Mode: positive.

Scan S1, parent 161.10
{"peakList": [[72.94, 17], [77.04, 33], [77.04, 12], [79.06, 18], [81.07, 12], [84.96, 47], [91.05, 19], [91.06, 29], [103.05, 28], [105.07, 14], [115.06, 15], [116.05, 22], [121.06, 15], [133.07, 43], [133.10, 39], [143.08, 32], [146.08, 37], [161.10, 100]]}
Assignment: Reads as inorganic or metal-containing ion. A better scan would help confirm this. (p = 0.78). It comes off at 759 s.

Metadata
MS platform: ABI Sciex 5600 TripleTOF
Preparation in this study: Serum extracted with 4 volumes cold methanol with deuterated internal standards, dried, redissolved in 10% acetonitrile; reversed-phase UPLC BEH C18, ABI Sciex 5600 TripleTOF.
Run type: standard
This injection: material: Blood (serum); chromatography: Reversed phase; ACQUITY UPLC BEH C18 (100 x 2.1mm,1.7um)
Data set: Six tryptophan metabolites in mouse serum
